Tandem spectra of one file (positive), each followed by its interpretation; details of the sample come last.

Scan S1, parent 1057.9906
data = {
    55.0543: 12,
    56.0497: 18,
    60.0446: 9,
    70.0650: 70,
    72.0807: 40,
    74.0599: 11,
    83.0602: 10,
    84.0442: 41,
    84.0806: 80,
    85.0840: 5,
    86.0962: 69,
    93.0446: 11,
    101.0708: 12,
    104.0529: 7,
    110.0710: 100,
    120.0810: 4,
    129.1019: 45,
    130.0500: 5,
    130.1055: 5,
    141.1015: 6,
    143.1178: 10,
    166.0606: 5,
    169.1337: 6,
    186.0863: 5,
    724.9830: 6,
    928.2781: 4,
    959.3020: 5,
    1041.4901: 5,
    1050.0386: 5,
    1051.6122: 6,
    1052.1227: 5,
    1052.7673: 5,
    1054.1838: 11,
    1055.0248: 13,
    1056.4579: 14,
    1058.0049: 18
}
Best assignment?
Small ions: 169.1337 C9H17N2O+, 143.1178 C7H15N2O+, 141.1015 C7H13N2O+, 130.0500 C5H8NO3+, 129.1019 C6H13N2O+, 110.0710 C5H8N3+, 101.0708 C4H9N2O+, 93.0446 C5H5N2+, 86.0962 C5H12N+, 84.0806 C5H10N+, 84.0442 C4H6NO+, 83.0602 C4H7N2+, 74.0599 C3H8NO+, 72.0807 C4H10N+, 70.0650 C4H8N+, 60.0446 C2H6NO+, 56.0497 C3H6N+, 55.0543 C4H7+. Commonly read as 110.0710 (histidine immonium), 86.0962 (leucine or isoleucine immonium), 84.0806 (lysine or pipecolate immonium), though other structures fit. Retention 261 s.

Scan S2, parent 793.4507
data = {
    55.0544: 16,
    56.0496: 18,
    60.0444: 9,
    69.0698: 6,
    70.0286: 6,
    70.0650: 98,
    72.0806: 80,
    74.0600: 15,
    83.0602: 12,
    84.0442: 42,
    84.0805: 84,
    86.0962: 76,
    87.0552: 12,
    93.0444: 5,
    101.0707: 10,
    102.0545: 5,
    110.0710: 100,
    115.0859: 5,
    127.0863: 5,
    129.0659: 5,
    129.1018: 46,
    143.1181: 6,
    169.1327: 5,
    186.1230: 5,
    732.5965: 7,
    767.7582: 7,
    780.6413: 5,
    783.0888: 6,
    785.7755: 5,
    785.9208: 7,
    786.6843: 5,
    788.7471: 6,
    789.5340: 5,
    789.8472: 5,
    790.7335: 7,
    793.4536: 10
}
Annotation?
Small ions: 169.1327 C9H17N2O+, 143.1181 C7H15N2O+, 129.1018 C6H13N2O+, 129.0659 C5H9N2O2+, 115.0859 C5H11N2O+, 110.0710 C5H8N3+, 101.0707 C4H9N2O+, 87.0552 C3H7N2O+, 86.0962 C5H12N+, 84.0805 C5H10N+, 84.0442 C4H6NO+, 83.0602 C4H7N2+, 74.0600 C3H8NO+, 72.0806 C4H10N+, 70.0650 C4H8N+, 70.0286 C3H4NO+, 69.0698 C5H9+, 60.0444 C2H6NO+, 56.0496 C3H6N+, 55.0544 C4H7+. Commonly read as 110.0710 (histidine immonium), 86.0962 (leucine or isoleucine immonium), 84.0805 (lysine or pipecolate immonium), though other structures fit. Retention 251 s.

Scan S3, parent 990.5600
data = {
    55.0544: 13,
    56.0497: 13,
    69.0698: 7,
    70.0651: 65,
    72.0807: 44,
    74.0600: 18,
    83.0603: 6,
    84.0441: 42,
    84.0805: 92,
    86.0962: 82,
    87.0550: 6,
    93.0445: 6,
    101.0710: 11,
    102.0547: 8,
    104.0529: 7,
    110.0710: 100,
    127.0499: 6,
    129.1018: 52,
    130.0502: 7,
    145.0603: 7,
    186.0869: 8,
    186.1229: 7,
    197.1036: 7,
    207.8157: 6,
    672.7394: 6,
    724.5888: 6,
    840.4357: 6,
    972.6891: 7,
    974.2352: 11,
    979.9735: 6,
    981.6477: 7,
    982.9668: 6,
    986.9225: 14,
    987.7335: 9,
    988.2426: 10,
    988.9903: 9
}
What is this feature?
Small ions: 145.0603 C5H9N2O3+, 129.1018 C6H13N2O+, 127.0499 C5H7N2O2+, 110.0710 C5H8N3+, 102.0547 C4H8NO2+, 101.0710 C4H9N2O+, 93.0445 C5H5N2+, 87.0550 C3H7N2O+, 86.0962 C5H12N+, 84.0805 C5H10N+, 84.0441 C4H6NO+, 83.0603 C4H7N2+, 74.0600 C3H8NO+, 72.0807 C4H10N+, 70.0651 C4H8N+, 69.0698 C5H9+, 56.0497 C3H6N+, 55.0544 C4H7+. Commonly read as 110.0710 (histidine immonium), 86.0962 (leucine or isoleucine immonium), 84.0805 (lysine or pipecolate immonium), though other structures fit. Retention 249 s.

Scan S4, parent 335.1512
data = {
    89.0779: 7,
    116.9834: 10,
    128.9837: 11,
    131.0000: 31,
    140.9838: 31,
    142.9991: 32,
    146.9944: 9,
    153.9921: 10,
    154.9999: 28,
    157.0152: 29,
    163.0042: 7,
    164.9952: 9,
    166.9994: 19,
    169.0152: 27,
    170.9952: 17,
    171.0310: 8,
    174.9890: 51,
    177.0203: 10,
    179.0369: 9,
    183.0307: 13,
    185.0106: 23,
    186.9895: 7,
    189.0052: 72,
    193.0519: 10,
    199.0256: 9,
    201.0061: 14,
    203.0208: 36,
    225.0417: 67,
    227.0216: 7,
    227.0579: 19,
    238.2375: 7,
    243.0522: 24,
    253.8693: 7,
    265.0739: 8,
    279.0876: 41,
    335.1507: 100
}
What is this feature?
Probably not a sample metabolite as such: nickel adduct ion, NiC18H29O2+. Retention 498 s.

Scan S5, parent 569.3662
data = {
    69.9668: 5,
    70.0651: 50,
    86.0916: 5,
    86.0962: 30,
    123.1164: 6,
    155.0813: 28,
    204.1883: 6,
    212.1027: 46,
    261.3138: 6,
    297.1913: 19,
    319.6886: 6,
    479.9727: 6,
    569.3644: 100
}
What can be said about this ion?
Ion C27H49N6O7+, likely [M+H]+ of C27H48N6O7; structure open. Class: Polypeptides. This scan alone may not settle the call. Retention 283 s.
Peak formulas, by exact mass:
  m/z 569.3644 precursor
  m/z 297.1913 C14H25N4O3+
  m/z 212.1027 C9H14N3O3+
  m/z 155.0813 C7H11N2O2+
  m/z 123.1164 C9H15+
  m/z 86.0962 C5H12N+
  m/z 70.0651 C4H8N+

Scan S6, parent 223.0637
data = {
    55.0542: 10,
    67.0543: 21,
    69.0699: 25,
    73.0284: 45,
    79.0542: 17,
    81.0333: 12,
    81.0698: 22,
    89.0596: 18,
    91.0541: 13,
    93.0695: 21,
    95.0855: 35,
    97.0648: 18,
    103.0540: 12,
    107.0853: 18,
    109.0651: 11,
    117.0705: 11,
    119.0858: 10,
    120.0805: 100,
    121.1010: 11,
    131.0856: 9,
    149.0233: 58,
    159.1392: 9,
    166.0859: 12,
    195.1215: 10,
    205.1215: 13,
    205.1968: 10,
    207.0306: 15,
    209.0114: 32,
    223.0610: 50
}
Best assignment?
Small ions: 131.0856 C10H11+, 120.0805 C8H10N+, 109.0651 C7H9O+, 107.0853 C8H11+, 103.0540 C8H7+, 97.0648 C6H9O+, 95.0855 C7H11+, 93.0695 C7H9+, 91.0541 C7H7+, 89.0596 C4H9O2+, 81.0698 C6H9+, 81.0333 C5H5O+, 79.0542 C6H7+, 73.0284 C3H5O2+, 69.0699 C5H9+, 67.0543 C5H7+, 55.0542 C4H7+. Commonly read as 120.0805 (phenylalanine immonium), 89.0596 (polyethylene glycol unit), though other structures fit. Retention 141 s.

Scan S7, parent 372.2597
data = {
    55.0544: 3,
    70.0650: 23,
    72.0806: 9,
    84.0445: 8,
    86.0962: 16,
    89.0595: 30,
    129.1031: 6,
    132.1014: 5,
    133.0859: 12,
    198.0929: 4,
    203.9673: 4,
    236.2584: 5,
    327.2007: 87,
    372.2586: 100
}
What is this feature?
Losses from the precursor: C2H7N to 327.2007. Small ions: 133.0859 C6H13O3+, 132.1014 C6H14NO2+, 89.0595 C4H9O2+, 86.0962 C5H12N+, 84.0445 C4H6NO+, 72.0806 C4H10N+, 70.0650 C4H8N+. Commonly read as 89.0595 (polyethylene glycol unit), 86.0962 (leucine or isoleucine immonium), 70.0650 (proline immonium), though other structures fit. Retention 221 s.

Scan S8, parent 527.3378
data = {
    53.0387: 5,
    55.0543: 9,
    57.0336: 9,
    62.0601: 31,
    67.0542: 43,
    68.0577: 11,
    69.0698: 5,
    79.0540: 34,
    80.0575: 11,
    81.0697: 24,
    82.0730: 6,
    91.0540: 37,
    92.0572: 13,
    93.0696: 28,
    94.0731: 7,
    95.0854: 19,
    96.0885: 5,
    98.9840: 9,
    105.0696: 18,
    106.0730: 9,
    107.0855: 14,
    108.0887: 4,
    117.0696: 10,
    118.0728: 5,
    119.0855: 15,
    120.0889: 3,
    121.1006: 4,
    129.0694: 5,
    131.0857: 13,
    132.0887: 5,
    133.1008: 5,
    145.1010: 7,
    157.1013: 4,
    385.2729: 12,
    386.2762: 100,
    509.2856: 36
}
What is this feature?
Small ions: 145.1010 C11H13+, 133.1008 C10H13+, 131.0857 C10H11+, 129.0694 C10H9+, 119.0855 C9H11+, 117.0696 C9H9+, 107.0855 C8H11+, 105.0696 C8H9+, 95.0854 C7H11+, 93.0696 C7H9+, 91.0540 C7H7+, 81.0697 C6H9+, 79.0540 C6H7+, 69.0698 C5H9+, 67.0542 C5H7+, 62.0601 C2H8NO+, 57.0336 C3H5O+, 55.0543 C4H7+, 53.0387 C4H5+. Commonly read as 91.0540 (benzyl or tropylium), though other structures fit. Retention 437 s.

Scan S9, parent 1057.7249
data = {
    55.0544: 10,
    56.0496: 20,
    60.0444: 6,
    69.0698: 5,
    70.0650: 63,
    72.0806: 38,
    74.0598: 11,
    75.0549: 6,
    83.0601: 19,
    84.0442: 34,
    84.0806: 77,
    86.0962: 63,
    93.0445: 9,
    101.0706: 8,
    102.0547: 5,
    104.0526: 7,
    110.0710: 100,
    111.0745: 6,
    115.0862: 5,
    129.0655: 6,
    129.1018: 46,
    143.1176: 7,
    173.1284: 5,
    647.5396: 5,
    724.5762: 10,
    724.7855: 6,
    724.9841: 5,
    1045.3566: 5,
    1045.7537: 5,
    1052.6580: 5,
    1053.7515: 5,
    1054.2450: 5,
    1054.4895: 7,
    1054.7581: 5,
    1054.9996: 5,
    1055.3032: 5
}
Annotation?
Small ions: 143.1176 C7H15N2O+, 129.1018 C6H13N2O+, 129.0655 C5H9N2O2+, 115.0862 C5H11N2O+, 110.0710 C5H8N3+, 101.0706 C4H9N2O+, 93.0445 C5H5N2+, 86.0962 C5H12N+, 84.0806 C5H10N+, 84.0442 C4H6NO+, 83.0601 C4H7N2+, 75.0549 C2H7N2O+, 74.0598 C3H8NO+, 72.0806 C4H10N+, 70.0650 C4H8N+, 69.0698 C5H9+, 60.0444 C2H6NO+, 56.0496 C3H6N+, 55.0544 C4H7+. Commonly read as 110.0710 (histidine immonium), 86.0962 (leucine or isoleucine immonium), 84.0806 (lysine or pipecolate immonium), though other structures fit. Retention 261 s.

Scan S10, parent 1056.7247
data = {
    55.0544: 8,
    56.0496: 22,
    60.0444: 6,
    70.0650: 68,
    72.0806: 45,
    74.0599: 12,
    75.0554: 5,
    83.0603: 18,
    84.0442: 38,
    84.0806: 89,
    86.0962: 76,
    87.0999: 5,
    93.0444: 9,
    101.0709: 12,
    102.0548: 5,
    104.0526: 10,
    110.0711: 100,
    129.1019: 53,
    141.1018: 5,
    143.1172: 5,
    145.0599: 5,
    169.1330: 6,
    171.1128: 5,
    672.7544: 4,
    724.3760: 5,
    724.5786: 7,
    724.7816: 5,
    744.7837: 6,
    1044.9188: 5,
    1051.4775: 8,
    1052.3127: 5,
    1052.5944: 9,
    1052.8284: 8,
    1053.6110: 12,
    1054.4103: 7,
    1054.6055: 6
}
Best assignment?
Small ions: 171.1128 C8H15N2O2+, 169.1330 C9H17N2O+, 143.1172 C7H15N2O+, 129.1019 C6H13N2O+, 110.0711 C5H8N3+, 101.0709 C4H9N2O+, 93.0444 C5H5N2+, 86.0962 C5H12N+, 84.0806 C5H10N+, 84.0442 C4H6NO+, 83.0603 C4H7N2+, 75.0554 C2H7N2O+, 74.0599 C3H8NO+, 72.0806 C4H10N+, 70.0650 C4H8N+, 60.0444 C2H6NO+, 56.0496 C3H6N+, 55.0544 C4H7+. Commonly read as 110.0711 (histidine immonium), 86.0962 (leucine or isoleucine immonium), 84.0806 (lysine or pipecolate immonium), though other structures fit. Retention 249 s.

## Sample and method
Source: Mus musculus
Instrument: Q Exactive
Study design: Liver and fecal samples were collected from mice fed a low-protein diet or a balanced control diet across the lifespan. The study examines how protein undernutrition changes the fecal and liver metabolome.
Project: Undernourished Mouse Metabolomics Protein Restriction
